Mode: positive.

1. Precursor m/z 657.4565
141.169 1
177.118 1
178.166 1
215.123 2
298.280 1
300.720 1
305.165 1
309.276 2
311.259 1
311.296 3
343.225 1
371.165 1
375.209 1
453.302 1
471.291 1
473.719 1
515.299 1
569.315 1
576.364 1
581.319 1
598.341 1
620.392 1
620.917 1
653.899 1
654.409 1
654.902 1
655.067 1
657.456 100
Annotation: Tentative composition C34H66NaO10+. A better scan would help confirm this. Eluted at 7.5 min.

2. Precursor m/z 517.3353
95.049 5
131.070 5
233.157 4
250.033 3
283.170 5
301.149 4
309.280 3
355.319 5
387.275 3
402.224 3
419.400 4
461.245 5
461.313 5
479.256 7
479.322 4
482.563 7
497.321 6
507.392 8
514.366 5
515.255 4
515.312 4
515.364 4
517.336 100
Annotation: Tentative composition C27H49O9+. A better scan would help confirm this. Eluted at 7.7 min.

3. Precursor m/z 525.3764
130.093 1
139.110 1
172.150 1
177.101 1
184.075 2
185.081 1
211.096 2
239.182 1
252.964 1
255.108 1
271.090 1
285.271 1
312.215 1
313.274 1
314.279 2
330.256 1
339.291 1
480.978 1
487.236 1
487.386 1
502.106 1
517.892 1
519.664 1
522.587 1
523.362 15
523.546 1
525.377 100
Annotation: Tentative composition C28H54NaO7+. A better scan would help confirm this. Eluted at 7.6 min.

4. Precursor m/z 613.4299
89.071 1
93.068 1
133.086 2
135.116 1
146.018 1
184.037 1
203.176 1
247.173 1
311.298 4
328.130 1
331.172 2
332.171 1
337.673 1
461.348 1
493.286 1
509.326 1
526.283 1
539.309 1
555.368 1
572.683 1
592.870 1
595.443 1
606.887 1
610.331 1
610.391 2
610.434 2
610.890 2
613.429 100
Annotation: The ion is C32H62NaO9+. A better scan would help confirm this. Eluted at 7.5 min.

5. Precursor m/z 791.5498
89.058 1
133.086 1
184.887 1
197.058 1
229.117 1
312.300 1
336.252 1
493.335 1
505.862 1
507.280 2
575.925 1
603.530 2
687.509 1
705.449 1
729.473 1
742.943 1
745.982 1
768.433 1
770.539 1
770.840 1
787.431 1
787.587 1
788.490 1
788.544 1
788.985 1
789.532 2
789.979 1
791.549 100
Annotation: Tentative composition C41H80N2O10P+. A better scan would help confirm this. Eluted at 7.9 min.

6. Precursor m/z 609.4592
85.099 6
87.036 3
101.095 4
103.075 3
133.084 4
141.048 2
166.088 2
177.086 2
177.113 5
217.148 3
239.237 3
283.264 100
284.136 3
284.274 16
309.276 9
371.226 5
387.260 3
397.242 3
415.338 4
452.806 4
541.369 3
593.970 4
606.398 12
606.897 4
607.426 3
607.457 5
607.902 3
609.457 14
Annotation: Tentative composition C32H65O10+. A better scan would help confirm this. Eluted at 7.4 min.

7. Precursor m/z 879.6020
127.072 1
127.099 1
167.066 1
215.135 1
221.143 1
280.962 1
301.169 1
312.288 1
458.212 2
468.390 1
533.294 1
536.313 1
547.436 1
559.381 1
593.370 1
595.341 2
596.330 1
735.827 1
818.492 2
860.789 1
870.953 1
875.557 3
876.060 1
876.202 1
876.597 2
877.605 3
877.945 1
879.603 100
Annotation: Tentative composition C44H88NaO15+. Another ion of the same compound would help confirm this. Eluted at 7.8 min.

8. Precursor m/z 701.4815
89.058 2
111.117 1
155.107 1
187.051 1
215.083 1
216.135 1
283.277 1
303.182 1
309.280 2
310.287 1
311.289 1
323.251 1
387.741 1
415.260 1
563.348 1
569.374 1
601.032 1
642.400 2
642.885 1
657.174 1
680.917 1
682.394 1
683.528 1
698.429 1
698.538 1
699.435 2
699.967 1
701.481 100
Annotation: Tentative composition C36H70NaO11+. A better scan would help confirm this. Eluted at 7.5 min.

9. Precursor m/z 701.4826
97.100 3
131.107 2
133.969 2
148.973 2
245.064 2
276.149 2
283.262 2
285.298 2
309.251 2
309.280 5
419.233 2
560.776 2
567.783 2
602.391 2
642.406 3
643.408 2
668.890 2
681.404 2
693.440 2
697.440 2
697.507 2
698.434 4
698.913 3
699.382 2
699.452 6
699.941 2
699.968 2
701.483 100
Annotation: Tentative composition C36H70NaO11+. A better scan would help confirm this. Eluted at 7.5 min.

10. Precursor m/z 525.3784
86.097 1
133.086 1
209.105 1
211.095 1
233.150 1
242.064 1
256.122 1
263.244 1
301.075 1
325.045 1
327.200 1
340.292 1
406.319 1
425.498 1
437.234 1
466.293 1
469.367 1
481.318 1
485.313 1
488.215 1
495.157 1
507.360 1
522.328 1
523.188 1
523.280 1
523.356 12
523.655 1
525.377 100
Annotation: Tentative composition C28H54NaO7+. A better scan would help confirm this. Eluted at 7.6 min.

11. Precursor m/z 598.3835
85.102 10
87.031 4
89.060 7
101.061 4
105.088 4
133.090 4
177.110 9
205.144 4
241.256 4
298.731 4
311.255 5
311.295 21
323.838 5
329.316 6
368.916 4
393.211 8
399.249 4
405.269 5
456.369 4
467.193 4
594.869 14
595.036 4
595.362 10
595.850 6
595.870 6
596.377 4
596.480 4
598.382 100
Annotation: Fragments with one fitting formula: 89.060 C4H9O2+, 85.102 C6H13+. Possible markers: 89.060 (polyethylene glycol unit). Eluted at 7.5 min.

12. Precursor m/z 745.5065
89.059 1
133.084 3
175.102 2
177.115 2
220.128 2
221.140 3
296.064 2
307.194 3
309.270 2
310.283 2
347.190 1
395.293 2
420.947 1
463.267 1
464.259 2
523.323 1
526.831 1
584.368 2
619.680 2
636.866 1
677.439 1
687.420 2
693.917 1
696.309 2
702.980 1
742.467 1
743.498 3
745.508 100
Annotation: The ion is C38H74NaO12+. A better scan would help confirm this. Eluted at 7.4 min.

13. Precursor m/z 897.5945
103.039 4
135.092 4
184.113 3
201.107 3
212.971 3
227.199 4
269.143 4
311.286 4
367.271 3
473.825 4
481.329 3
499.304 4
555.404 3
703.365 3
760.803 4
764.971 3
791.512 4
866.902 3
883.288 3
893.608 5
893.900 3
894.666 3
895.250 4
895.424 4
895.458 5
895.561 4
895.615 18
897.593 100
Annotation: Fragments with one fitting formula: 135.092 C8H11N2+, 103.039 C4H7O3+. Eluted at 7.7 min.

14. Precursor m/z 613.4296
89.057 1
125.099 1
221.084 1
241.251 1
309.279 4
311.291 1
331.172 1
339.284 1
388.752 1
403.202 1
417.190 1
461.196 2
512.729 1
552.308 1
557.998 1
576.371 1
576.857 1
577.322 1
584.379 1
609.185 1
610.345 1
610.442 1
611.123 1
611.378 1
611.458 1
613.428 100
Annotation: Tentative composition C32H62NaO9+. A better scan would help confirm this. Eluted at 7.5 min.

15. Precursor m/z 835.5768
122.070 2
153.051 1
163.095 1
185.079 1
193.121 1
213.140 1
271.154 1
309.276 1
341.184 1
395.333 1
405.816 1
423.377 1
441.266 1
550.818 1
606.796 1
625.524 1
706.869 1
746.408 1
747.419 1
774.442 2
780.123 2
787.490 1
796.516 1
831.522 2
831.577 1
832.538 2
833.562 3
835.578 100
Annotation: Tentative composition C42H84NaO14+. Another ion of the same compound would help confirm this. Eluted at 7.8 min.

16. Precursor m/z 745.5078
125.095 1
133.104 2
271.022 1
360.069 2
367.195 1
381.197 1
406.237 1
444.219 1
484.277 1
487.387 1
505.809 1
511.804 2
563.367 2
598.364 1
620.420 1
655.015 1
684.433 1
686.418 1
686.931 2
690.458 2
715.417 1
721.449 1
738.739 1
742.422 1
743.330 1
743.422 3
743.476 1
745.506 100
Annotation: Tentative composition C38H74NaO12+. A better scan would help confirm this. Eluted at 7.4 min.

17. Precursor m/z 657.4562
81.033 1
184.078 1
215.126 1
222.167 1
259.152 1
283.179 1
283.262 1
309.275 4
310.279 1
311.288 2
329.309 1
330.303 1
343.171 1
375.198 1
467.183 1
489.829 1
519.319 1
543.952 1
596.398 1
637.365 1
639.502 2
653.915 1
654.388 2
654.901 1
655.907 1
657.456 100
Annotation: Tentative composition C34H66NaO10+. A better scan would help confirm this. Eluted at 7.5 min.

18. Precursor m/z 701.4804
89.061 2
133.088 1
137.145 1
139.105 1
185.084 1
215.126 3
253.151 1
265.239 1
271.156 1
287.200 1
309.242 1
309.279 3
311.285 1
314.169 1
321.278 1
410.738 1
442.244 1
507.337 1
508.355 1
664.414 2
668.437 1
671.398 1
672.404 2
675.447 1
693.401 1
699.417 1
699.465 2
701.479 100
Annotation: Tentative composition C36H70NaO11+. A better scan would help confirm this. Eluted at 7.4 min.

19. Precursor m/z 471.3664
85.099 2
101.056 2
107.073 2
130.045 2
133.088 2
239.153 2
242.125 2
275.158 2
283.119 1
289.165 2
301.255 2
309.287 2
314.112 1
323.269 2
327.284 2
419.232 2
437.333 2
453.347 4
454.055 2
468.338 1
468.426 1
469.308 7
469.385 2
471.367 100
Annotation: Tentative composition C27H51O6+. A better scan would help confirm this. Eluted at 7.3 min.
